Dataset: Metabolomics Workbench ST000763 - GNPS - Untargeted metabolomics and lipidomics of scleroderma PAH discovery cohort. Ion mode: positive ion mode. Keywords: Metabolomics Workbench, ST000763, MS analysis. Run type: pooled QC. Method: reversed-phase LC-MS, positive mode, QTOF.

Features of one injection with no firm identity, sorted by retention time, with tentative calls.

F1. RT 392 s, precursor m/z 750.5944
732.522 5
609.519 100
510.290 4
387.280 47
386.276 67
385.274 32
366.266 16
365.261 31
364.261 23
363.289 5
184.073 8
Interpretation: Tentative formulas, best first: C41H85NO8P+, score 0.35.

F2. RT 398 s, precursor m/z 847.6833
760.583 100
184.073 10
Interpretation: Tentatively the lipid PC 39:1 (C47H92NO8P, [M+NH4]+). This scan alone may not settle the call.
Peak assignments: 184.073 = C5H15NO4P+ | 760.583 = C42H83NO8P+ (loss of C5H13N)

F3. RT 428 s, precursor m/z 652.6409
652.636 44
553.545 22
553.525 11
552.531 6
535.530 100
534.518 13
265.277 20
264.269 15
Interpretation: Probably Cer 41:2;O2, C41H79NO3, as [M+NH4]+. The selected precursor is its M+1 isotope peak.

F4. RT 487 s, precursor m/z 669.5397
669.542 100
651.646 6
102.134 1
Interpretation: Composition C41H74NaO5+; not identified further. This ion alone may not settle the call.

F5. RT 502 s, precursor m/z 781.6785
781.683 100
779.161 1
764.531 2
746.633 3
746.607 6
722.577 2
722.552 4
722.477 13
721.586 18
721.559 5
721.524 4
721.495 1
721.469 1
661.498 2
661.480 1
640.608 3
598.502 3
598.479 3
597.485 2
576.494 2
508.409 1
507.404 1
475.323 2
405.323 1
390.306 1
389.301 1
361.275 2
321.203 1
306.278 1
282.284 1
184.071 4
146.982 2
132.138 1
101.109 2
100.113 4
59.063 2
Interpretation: By mass alone: 132.138 C7H18NO+, 100.113 C6H14N+.

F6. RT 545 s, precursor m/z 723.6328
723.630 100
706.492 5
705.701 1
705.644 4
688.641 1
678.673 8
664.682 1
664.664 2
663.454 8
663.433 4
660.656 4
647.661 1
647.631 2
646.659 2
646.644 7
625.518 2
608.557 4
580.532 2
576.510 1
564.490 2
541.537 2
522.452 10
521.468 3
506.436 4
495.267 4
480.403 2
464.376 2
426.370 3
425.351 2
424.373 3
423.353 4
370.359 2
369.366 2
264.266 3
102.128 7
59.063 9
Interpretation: By mass alone: 102.128 C6H16N+.

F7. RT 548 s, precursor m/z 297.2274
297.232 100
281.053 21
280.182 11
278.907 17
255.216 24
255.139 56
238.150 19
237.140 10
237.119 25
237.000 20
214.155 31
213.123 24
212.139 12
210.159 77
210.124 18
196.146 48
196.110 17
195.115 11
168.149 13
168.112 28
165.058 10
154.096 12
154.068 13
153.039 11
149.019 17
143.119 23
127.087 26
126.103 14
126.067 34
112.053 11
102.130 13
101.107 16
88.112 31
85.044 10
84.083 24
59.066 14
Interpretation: Losses from the precursor: C2H2O to 255.216. By mass alone: 143.119 C7H15N2O+, 101.107 C5H13N2+, 88.112 C5H14N+.

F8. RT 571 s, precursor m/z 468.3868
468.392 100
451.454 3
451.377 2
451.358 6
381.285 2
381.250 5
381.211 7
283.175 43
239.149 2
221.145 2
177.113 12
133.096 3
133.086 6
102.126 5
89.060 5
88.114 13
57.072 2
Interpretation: Ion formula probably C24H54NO7+. The call may need more than this one scan.
Peak assignments: 239.149 = C10H23O6+ | 283.175 = C12H27O7+ (loss of C12H27N) | 381.285 = C19H41O7+ (loss of C5H13N) | 468.392 = precursor

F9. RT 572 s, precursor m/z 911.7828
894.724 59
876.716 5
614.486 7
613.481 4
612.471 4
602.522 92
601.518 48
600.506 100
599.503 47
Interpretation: Ion formula probably C58H104NO6+. The selected precursor is its M+1 isotope peak.

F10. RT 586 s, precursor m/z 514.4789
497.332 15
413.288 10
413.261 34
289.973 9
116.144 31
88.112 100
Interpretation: By mass alone: 116.144 C7H18N+, 88.112 C5H14N+.

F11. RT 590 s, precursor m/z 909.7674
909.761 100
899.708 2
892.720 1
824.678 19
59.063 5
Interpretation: Ion formula probably C57H101N2O6+. This ion alone may not settle the call.
Peak assignments: 824.678 = C52H90NO6+ (loss of C5H11N) | 909.761 = precursor

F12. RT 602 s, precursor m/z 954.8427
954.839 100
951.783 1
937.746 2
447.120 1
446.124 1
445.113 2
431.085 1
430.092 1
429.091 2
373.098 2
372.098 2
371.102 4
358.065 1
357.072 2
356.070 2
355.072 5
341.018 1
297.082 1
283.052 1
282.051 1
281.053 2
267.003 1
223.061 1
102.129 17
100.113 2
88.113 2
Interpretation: By mass alone: 102.129 C6H16N+, 100.113 C6H14N+.

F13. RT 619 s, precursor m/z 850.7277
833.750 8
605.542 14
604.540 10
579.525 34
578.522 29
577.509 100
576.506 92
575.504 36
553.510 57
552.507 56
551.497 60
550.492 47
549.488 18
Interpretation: Ion formula probably C55H96NO5+.

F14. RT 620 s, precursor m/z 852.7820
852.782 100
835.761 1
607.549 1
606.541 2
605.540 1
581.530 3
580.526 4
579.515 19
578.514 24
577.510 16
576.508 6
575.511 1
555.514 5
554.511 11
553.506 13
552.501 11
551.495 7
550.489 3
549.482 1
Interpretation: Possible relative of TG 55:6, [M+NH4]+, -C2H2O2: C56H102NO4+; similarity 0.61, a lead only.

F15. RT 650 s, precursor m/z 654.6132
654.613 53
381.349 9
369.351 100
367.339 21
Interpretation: Tentative formulas, best first: C44H80NO2+, score 0.40.
